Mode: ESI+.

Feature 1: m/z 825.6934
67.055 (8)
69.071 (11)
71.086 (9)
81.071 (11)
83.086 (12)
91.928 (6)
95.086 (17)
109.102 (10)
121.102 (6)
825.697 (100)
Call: By mass alone: 121.102 C9H13+, 109.102 C8H13+, 95.086 C7H11+, 83.086 C6H11+, 81.071 C6H9+, 71.086 C5H11+, 69.071 C5H9+, 67.055 C5H7+. No formula scored well. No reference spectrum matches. RT 16.1 min.

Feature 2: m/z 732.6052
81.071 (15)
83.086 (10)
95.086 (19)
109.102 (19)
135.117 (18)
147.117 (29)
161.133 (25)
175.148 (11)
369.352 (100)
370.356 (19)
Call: By mass alone: 109.102 C8H13+, 95.086 C7H11+, 83.086 C6H11+, 81.071 C6H9+. Ranked ion formulas (unconfirmed): C41H82NO9+ 0.13. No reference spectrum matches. RT 16.2 min.

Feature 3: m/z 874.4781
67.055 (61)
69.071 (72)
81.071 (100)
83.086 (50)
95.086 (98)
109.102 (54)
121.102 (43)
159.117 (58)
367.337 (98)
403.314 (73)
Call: By mass alone: 121.102 C9H13+, 109.102 C8H13+, 95.086 C7H11+, 83.086 C6H11+, 81.071 C6H9+, 69.071 C5H9+, 67.055 C5H7+. No formula scored well. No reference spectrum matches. RT 16.1 min.

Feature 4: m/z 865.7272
67.055 (10) <C5H7+>
69.071 (8) <C5H9+>
71.087 (5) <C5H11+>
81.071 (14) <C6H9+>
83.086 (8) <C6H11+>
95.086 (16) <C7H11+>
97.102 (5) <C7H13+>
109.102 (8) <C8H13+>
123.117 (5) <C9H15+>
865.728 (100) <C54H98NaO6+ precursor>
Call: Ion C54H98NaO6+, likely [M+Na]+ of C54H98O6; structure open. RT 16.3 min.

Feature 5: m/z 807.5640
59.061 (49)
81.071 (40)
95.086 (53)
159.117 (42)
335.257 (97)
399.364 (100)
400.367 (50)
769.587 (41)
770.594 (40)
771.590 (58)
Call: Precursor loses HCl to 771.590. By mass alone: 95.086 C7H11+, 81.071 C6H9+, 59.061 C2H7N2+. No formula scored well. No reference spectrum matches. RT 16.2 min.

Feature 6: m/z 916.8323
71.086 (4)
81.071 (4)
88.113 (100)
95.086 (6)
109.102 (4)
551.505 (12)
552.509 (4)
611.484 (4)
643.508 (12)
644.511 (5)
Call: By mass alone: 95.086 C7H11+, 88.113 C5H14N+. No formula scored well. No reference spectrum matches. RT 16.2 min.

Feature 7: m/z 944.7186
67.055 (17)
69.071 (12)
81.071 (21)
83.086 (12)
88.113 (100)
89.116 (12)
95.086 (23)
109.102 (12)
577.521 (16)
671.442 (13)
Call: By mass alone: 109.102 C8H13+, 95.086 C7H11+, 88.113 C5H14N+, 83.086 C6H11+, 81.071 C6H9+, 69.071 C5H9+, 67.055 C5H7+. No formula scored well. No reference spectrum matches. RT 16.2 min.

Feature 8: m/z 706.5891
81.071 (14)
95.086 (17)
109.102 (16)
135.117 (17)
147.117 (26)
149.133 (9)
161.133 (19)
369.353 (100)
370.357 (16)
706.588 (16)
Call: By mass alone: 109.102 C8H13+, 95.086 C7H11+, 81.071 C6H9+. Ranked ion formulas (unconfirmed): C39H80NO9+ 0.08. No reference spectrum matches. RT 16.1 min.

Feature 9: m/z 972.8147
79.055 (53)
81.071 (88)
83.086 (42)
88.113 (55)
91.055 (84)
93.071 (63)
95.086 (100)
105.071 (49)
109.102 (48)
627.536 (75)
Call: By mass alone: 109.102 C8H13+, 105.071 C8H9+, 95.086 C7H11+, 93.071 C7H9+, 91.055 C7H7+, 88.113 C5H14N+, 83.086 C6H11+, 81.071 C6H9+, 79.055 C6H7+. Possible markers: 91.055 (benzyl or tropylium). No formula scored well. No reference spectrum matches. RT 16.2 min.

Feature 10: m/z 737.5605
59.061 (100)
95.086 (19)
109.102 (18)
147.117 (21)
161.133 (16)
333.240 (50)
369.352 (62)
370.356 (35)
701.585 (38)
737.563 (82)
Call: Precursor loses HCl to 701.585. By mass alone: 109.102 C8H13+, 95.086 C7H11+, 59.061 C2H7N2+. No formula scored well. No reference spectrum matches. RT 16.2 min.

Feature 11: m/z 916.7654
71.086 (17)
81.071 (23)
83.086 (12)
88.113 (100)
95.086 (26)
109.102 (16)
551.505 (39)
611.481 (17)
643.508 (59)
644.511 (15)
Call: By mass alone: 109.102 C8H13+, 95.086 C7H11+, 88.113 C5H14N+, 83.086 C6H11+, 81.071 C6H9+, 71.086 C5H11+. No formula scored well. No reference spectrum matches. RT 16.1 min.

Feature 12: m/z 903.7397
67.055 (11) <C5H7+>
69.071 (6) <C5H9+>
79.055 (5) <C6H7+>
81.071 (15) <C6H9+>
83.086 (6) <C6H11+>
93.071 (6) <C7H9+>
95.086 (13) <C7H11+>
109.102 (7) <C8H13+>
623.504 (5)
903.743 (100) <C57H100NaO6+ precursor>
Call: Ion C57H100NaO6+, likely [M+Na]+ of C57H100O6; structure open. RT 16.3 min.

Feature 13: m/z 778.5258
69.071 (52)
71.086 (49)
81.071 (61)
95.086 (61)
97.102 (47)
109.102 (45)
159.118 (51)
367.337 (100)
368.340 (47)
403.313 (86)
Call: By mass alone: 109.102 C8H13+, 97.102 C7H13+, 95.086 C7H11+, 81.071 C6H9+, 71.086 C5H11+, 69.071 C5H9+. No formula scored well. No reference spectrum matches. RT 16.1 min.

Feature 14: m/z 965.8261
81.071 (8) <C6H9+>
84.912 (34)
88.113 (100) <C5H14N+>
91.931 (47)
95.086 (8) <C7H11+>
173.133 (7) <C13H17+>
177.164 (8) <C13H21+>
259.242 (16) <C19H31+>
349.153 (5)
499.210 (6)
Call: Ion formula probably C61H109N2O6+. Another ion of the same compound would help confirm this. RT 16.3 min.

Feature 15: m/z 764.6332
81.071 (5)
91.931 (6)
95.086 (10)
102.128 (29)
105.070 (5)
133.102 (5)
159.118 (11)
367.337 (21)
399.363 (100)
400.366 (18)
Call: By mass alone: 159.118 C12H15+, 105.070 C8H9+, 102.128 C6H16N+, 95.086 C7H11+. No formula scored well. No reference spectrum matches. RT 16.2 min.

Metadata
Organism or sample type: Homo sapiens
MS platform: Q-Exactive
Preparation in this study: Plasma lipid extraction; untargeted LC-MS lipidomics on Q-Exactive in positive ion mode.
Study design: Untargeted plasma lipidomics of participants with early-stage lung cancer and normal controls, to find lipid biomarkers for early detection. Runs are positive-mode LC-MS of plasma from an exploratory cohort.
Clinical group: normal control
Material: plasma
Method: positive mode LC-MS, Q-Exactive
Project: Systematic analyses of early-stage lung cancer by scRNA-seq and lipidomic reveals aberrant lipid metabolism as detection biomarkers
